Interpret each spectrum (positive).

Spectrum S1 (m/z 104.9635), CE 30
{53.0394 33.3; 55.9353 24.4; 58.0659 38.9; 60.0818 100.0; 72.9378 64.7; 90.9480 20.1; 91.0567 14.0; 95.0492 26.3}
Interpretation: Probably not a sample metabolite as such: iron adduct ion, FeCH5O2+. Estimated probability 0.97. Retention time: 366 s.

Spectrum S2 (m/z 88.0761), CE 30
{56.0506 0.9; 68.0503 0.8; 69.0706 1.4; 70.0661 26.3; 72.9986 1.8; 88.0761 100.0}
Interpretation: Ion formula C4H10NO+; adduct and structure open. Estimated probability 0.92. Retention time: 370 s.
Structure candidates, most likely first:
- Diethanolamine, OCCNCCO as [M+H-H2O]+ 28%
- 1,2-dimethylaziridin-2-ol, CN1CC1(C)O as [M+H]+ 5%
- 2-(1-Aziridinyl)ethanol, OCCN1CC1 as [M+H]+ 4%
- none of these 63%
Peaks:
- 70.0661: C4H8N+ (loss of H2O)
- 88.0761: C4H10NO+ precursor

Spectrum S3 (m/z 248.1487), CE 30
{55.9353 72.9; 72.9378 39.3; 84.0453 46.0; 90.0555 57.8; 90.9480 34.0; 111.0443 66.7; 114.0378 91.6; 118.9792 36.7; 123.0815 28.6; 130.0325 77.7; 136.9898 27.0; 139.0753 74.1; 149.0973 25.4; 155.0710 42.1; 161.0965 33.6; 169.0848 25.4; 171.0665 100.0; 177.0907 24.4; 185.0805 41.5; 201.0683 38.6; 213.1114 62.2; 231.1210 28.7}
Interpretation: Tentative composition C11H22NO5+. This scan alone may not settle the call. Retention time: 360 s.

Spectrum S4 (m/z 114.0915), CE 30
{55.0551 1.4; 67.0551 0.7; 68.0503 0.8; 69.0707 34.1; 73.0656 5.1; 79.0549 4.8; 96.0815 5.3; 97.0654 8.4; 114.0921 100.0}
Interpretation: Tentatively Caprolactam, OC1=NCCCCC1 (C6H11NO, [M+H]+). Estimated probability 0.70. Retention time: 360 s.
Structure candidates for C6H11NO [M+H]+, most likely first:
- Caprolactam, OC1=NCCCCC1 70%
- Cyclohexanone oxime, ON=C1CCCCC1 7%
- none of these 23%
Peaks:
- 55.0551: C4H7+ (loss of C2H5NO)
- 69.0707: C5H9+ (loss of CH3NO)
- 73.0656: C4H9O+ (loss of C2H3N)
- 79.0549: C6H7+ (loss of H2O + NH3)
- 96.0815: C6H10N+ (loss of H2O)
- 97.0654: C6H9O+ (loss of NH3)
- 114.0921: C6H12NO+ precursor

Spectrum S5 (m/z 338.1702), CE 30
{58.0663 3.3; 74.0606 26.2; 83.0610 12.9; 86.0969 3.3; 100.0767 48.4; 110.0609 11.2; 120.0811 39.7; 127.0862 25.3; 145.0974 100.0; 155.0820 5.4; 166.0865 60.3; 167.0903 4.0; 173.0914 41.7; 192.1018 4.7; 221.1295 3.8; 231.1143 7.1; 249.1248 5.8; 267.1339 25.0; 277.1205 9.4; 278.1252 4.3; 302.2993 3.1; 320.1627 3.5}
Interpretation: Tentatively Thr-Ala-Phe, CC(NC(=O)C(N)C(C)O)C(=O)NC(Cc1ccccc1)C(=O)O or a related isomer (C16H23N3O5, [M+H]+). Estimated probability 0.51. Retention time: 368 s.
Structure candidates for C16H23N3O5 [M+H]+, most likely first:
- Thr-Ala-Phe, CC(NC(=O)C(N)C(C)O)C(=O)NC(Cc1ccccc1)C(=O)O 27%
- Ala-Thr-Phe, CC(N)C(=O)NC(C(=O)NC(Cc1ccccc1)C(=O)O)C(C)O 5%
- none of these 68%
Peaks:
- 74.0606: C3H8NO+
- 83.0610: C4H7N2+
- 100.0767: C5H10NO+
- 110.0609: C6H8NO+
- 120.0811: C8H10N+
- 127.0862: C6H11N2O+
- 145.0974: C6H13N2O2+ (loss of C10H11NO3)
- 155.0820: C7H11N2O2+ (loss of C9H13NO3)
- 166.0865: C9H12NO2+ (loss of C7H12N2O3)
- 192.1018: C11H14NO2+ (loss of C5H10N2O3)
- 231.1143: C13H15N2O2+ (loss of C3H9NO3)
- 249.1248: C13H17N2O3+ (loss of C3H7NO2)
- 267.1339: C13H19N2O4+ (loss of C3H5NO)

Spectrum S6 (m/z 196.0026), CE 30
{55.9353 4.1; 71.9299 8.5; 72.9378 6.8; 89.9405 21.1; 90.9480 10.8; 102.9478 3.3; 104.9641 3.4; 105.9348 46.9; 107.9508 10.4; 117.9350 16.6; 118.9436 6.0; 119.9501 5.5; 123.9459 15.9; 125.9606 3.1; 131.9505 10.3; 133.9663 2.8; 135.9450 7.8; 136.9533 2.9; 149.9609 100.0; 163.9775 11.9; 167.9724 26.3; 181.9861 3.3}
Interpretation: Reads as inorganic or metal-containing ion. Estimated probability 0.80. Retention time: 367 s.

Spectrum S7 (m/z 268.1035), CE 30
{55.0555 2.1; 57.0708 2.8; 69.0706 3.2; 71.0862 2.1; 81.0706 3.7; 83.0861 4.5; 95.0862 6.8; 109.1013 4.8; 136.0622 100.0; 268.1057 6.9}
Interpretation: [M+H]+ of C10H13N5O4; probably Adenosine, Nc1ncnc2c1ncn2C1OC(CO)C(O)C1O or a near isomer. Estimated probability 0.80. Retention time: 369 s.
Structure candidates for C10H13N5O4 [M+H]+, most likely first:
- Adenosine, Nc1ncnc2c1ncn2C1OC(CO)C(O)C1O 40%
- none of these 60%
Peaks:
- 83.0861: C6H11+ (loss of C4H3N5O4)
- 95.0862: C7H11+ (loss of C3H3N5O4)
- 136.0622: C5H6N5+ (loss of C5H8O4)
- 268.1057: C10H14N5O4+ precursor

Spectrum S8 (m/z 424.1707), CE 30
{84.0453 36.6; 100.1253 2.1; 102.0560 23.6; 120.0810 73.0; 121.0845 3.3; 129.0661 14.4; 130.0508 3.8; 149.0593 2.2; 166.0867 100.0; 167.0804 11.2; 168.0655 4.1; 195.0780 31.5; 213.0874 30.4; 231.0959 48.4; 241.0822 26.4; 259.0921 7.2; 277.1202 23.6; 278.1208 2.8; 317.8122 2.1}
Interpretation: Tentatively Glu-Glu-Phe, NC(CCC(=O)O)C(=O)NC(CCC(=O)O)C(=O)NC(Cc1ccccc1)C(=O)O or a related isomer (C19H25N3O8, [M+H]+). Estimated probability 0.68. Retention time: 368 s.
Structure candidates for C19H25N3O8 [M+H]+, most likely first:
- Glu-Glu-Phe, NC(CCC(=O)O)C(=O)NC(CCC(=O)O)C(=O)NC(Cc1ccccc1)C(=O)O 68%
- none of these 32%
Peaks:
- 84.0453: C4H6NO+
- 102.0560: C4H8NO2+
- 120.0810: C8H10N+
- 129.0661: C5H9N2O2+
- 166.0867: C9H12NO2+
- 168.0655: C8H10NO3+
- 195.0780: C9H11N2O3+
- 213.0874: C9H13N2O4+
- 241.0822: C10H13N2O5+ (loss of C9H13NO3)

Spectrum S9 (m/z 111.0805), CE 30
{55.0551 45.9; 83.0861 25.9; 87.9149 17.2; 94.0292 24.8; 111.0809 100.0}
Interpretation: Tentative composition C7H11O+. Estimated probability 0.68. Retention time: 363 s.
Structure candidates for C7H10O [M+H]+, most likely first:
- 2-methyl-3-[(E)-prop-1-enyl]cyclopropan-1-one, CC=CC1C(=O)C1C 9%
- 2,3-dimethylpenta-3,4-dienal, C=C=C(C)C(C)C=O 4%
- 2,3,4-trimethylcyclobuta-1,3-dien-1-ol, CC1=C(C)C(O)=C1C 3%
- none of these 84%
Peaks:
- 55.0551: C4H7+ (loss of C3H4O)
- 83.0861: C6H11+ (loss of CO)
- 111.0809: C7H11O+ precursor

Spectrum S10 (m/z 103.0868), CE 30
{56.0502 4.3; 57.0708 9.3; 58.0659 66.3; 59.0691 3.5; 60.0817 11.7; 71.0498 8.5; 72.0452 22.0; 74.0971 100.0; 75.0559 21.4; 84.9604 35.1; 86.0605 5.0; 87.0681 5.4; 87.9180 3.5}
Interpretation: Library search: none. Formula: undetermined. Mass differences fit C2H4 to 75.0559, CH5N to 72.0452, HNCO to 60.0817, CH3NO to 58.0659. By mass alone: 75.0559 C2H7N2O+, 71.0498 C4H7O+. Retention time: 366 s.

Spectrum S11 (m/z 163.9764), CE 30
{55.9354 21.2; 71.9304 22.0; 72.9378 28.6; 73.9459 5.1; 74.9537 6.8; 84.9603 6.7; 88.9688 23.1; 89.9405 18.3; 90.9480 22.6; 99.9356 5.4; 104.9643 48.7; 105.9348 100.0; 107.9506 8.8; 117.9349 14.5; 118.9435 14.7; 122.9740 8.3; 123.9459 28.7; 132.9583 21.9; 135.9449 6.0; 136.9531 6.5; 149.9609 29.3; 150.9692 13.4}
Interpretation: Reads as inorganic or metal-containing ion. Estimated probability 0.80. Retention time: 370 s.

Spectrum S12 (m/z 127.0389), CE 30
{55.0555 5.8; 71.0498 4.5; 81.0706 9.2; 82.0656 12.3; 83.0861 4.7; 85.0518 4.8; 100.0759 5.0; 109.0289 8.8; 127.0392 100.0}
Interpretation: Tentative composition C6H7O3+. Retention time: 368 s.

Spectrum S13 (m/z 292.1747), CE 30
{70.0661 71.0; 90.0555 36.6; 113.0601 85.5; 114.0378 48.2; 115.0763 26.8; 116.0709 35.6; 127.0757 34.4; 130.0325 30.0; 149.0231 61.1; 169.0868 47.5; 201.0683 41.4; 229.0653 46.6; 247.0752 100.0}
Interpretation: Tentative composition C13H26NO6+. This scan alone may not settle the call. Estimated probability 0.76. Retention time: 367 s.
Peaks:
- 113.0601: C6H9O2+ (loss of C7H17NO4)
- 115.0763: C6H11O2+ (loss of C7H15NO4)
- 127.0757: C7H11O2+ (loss of C6H15NO4)
- 149.0231: C8H5O3+ (loss of C5H21NO3)

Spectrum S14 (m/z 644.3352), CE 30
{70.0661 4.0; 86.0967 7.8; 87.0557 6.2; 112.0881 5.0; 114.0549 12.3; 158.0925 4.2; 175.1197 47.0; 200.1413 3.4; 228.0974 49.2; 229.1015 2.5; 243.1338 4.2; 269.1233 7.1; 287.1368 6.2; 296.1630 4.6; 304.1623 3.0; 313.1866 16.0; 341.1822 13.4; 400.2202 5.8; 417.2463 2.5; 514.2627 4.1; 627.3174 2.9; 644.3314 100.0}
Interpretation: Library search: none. Formula: undetermined. By mass alone: 158.0925 C6H12N3O2+, 114.0549 C5H8NO2+, 87.0557 C3H7N2O+, 86.0967 C5H12N+. Retention time: 363 s.

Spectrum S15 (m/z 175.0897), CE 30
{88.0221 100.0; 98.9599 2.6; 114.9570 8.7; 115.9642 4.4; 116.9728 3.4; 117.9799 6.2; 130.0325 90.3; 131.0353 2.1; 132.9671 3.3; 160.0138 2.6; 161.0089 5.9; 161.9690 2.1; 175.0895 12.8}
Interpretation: Ion C7H15N2OS+, likely [M+H]+ of C7H14N2OS; structure open. Estimated probability 0.89. Retention time: 366 s.
Structure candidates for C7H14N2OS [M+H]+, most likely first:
- N,N-dimethylmorpholine-4-carbothioamide, CN(C)C(=S)N1CCOCC1 37%
- none of these 63%
Peaks:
- 88.0221: C3H6NS+ (loss of C4H9NO)
- 130.0325: C5H8NOS+ (loss of C2H7N)
- 175.0895: C7H15N2OS+ precursor

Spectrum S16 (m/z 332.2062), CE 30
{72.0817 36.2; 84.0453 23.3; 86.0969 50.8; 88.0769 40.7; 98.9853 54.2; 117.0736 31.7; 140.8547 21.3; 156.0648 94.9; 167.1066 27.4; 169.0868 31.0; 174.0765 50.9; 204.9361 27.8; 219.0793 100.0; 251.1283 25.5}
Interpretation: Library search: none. Formula: undetermined. By mass alone: 174.0765 C7H12NO4+, 169.0868 C9H13O3+, 86.0969 C5H12N+. Retention time: 369 s.

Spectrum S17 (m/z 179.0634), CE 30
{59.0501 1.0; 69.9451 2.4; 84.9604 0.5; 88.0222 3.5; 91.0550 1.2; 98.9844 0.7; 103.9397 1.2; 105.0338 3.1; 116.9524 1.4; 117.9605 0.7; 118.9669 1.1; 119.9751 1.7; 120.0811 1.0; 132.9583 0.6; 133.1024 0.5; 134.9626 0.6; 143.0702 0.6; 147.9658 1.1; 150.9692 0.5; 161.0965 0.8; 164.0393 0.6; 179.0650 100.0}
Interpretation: Reads as inorganic or metal-containing ion. This scan alone may not settle the call. Estimated probability 0.78. Retention time: 368 s.

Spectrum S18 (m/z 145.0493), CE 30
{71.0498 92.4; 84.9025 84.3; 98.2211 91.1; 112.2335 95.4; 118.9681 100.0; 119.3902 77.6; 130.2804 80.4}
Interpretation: Tentative composition C6H9O4+. Possibly formed in the source. Much of the strong signal is not assigned to this ion. Retention time: 369 s.

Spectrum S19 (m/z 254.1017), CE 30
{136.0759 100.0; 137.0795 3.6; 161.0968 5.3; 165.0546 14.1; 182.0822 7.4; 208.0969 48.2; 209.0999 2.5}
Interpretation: [M+H]+ of C12H15NO5, probably N-Lactoyl-tyrosine (N-Lac-Tyr), CC(O)C(=O)NC(Cc1ccc(O)cc1)C(=O)O. Class: Carboxylic acids and derivatives. Estimated probability 0.89. Retention time: 371 s.
Structure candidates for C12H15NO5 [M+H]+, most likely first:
- N-Lactoyl-tyrosine (N-Lac-Tyr), CC(O)C(=O)NC(Cc1ccc(O)cc1)C(=O)O 89%
- none of these 11%
Peaks:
- 136.0759: C8H10NO+ tyrosine immonium
- 161.0968: C11H13O+ (loss of CH3NO4)
- 165.0546: C9H9O3+ from *C(Cc1ccc(O)cc1)C(=O)O
- 182.0822: C9H12NO3+ from *NC(Cc1ccc(O)cc1)C(=O)O
- 208.0969: C11H14NO3+ (loss of CH2O2)

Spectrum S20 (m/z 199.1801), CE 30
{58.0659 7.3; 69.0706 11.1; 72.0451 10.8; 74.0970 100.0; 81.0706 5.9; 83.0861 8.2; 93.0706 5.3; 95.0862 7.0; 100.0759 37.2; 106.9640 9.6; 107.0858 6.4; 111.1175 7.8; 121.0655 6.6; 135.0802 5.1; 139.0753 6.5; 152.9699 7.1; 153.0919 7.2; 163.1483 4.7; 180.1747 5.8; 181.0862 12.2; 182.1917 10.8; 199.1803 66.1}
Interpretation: Ion C11H23N2O+, likely [M+H]+ of C11H22N2O; structure open. Class: Organic carbonic acids and derivatives. Estimated probability 0.88. Retention time: 369 s.
Structure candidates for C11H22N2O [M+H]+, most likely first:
- 3-cyclohexyl-1,1-diethylurea, CCN(CC)C(=O)NC1CCCCC1 42%
- 3-(cyclopentylmethyl)-1,1-diethylurea, CCN(CC)C(=O)NCC1CCCC1 6%
- none of these 52%
Peaks:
- 58.0659: C3H8N+ (loss of C8H15NO)
- 69.0706: C5H9+ (loss of C6H14N2O)
- 72.0451: C3H6NO+ (loss of C8H17N)
- 74.0970: C4H12N+ (loss of C7H11NO)
- 81.0706: C6H9+ (loss of C5H14N2O)
- 83.0861: C6H11+ (loss of C5H12N2O)
- 93.0706: C7H9+ (loss of C4H14N2O)
- 95.0862: C7H11+ (loss of C4H12N2O)
- 100.0759: C5H10NO+ (loss of C6H13N)
- 107.0858: C8H11+ (loss of C3H12N2O)
- 111.1175: C8H15+ (loss of C3H8N2O)
- 199.1803: C11H23N2O+ precursor

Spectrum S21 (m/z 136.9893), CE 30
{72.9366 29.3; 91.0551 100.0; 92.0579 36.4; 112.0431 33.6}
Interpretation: Probably not a sample metabolite as such: iron adduct ion, FeC2H9O3+. This scan alone may not settle the call. Estimated probability 0.95. Retention time: 365 s.

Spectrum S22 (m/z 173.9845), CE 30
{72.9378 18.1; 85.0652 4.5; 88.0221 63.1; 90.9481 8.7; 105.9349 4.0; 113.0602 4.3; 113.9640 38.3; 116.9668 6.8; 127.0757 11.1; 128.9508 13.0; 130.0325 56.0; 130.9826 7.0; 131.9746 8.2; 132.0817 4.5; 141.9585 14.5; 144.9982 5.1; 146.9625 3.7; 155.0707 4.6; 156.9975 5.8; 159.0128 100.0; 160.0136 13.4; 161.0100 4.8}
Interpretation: Reads as inorganic or metal-containing ion. Estimated probability 0.80. Retention time: 366 s.

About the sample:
Organism: Homo sapiens
Acquired on: Agilent 6545 QTOF
Strain: MDA-MB-231
Genotype: control (empty vector)
Extract: 80% methanol
Material: breast cancer cells
This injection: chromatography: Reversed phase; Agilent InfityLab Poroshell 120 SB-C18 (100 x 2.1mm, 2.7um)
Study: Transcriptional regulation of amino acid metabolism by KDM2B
